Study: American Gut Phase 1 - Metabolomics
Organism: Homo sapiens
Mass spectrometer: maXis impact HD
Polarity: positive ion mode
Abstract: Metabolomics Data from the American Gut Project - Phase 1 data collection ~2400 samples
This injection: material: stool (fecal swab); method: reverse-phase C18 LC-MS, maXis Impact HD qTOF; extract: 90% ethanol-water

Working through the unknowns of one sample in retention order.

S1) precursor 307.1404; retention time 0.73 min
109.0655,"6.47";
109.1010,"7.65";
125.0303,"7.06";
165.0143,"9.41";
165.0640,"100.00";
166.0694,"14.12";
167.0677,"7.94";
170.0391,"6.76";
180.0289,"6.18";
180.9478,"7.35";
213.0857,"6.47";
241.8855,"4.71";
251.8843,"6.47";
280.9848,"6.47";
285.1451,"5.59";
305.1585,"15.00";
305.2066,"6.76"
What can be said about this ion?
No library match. No confident formula. Fragments with one fitting formula: 109.1010 C8H13+, 109.0655 C7H9O+.

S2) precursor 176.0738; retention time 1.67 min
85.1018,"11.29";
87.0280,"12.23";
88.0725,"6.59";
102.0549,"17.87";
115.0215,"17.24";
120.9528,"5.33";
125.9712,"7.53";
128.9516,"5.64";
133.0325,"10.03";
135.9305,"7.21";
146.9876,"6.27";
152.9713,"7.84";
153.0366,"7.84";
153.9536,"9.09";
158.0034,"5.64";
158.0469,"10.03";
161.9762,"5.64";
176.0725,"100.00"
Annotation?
Ion formula probably C7H14NO2S+. The call may need more than this one scan.

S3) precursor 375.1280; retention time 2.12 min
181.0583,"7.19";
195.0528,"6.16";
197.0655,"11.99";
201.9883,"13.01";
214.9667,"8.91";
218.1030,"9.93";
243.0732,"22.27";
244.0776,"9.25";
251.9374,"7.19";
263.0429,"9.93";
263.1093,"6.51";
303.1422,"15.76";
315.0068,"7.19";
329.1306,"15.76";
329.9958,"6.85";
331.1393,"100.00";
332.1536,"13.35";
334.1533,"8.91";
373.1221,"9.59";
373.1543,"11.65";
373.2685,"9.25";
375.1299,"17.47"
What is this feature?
Ion formula probably C15H20N4NaO6+. This ion alone may not settle the call.

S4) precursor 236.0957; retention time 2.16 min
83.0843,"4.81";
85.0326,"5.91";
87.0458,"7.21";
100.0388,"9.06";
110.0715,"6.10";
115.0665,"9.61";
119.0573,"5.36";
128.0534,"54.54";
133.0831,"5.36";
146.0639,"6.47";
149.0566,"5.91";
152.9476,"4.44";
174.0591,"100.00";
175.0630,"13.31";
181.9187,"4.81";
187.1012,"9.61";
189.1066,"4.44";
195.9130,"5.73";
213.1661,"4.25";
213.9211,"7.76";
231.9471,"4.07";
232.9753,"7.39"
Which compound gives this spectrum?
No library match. Tentative formulas, best first: C9H18NO4S+ (score 0.36, explains 48%). Fragments with one fitting formula: 100.0388 C4H6NO2+.

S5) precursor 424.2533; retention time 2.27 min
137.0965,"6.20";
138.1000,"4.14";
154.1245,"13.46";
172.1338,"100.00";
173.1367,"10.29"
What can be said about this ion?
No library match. Tentative formulas, best first: C19H38NO9+ (score 0.12, explains 41%). Fragments with one fitting formula: 172.1338 C9H18NO2+, 137.0965 C9H13O+.

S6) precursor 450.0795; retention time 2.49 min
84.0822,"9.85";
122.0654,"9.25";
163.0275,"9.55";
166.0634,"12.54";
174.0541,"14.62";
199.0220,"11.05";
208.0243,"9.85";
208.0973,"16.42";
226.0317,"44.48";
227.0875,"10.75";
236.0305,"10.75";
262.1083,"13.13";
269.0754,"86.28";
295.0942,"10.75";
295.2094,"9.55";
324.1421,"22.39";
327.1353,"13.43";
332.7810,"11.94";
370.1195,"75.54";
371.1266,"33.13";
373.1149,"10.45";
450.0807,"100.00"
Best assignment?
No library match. No confident formula.

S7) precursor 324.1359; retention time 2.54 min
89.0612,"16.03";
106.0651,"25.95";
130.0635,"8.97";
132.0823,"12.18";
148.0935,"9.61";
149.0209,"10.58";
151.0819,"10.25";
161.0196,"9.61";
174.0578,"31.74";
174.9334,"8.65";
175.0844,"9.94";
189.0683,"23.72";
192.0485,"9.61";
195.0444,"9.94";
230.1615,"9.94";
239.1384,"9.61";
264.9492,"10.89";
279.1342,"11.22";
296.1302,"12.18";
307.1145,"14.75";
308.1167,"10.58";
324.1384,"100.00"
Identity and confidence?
Ion formula probably C15H22N3O3S+.

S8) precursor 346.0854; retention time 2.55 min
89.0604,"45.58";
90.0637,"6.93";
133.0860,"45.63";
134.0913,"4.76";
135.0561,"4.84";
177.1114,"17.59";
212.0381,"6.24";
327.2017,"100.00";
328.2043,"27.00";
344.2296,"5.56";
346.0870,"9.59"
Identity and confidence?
Composition C16H16N3O4S+; not identified further. This scan alone may not settle the call. Some main peaks are unassigned, so the spectrum may be mixed.
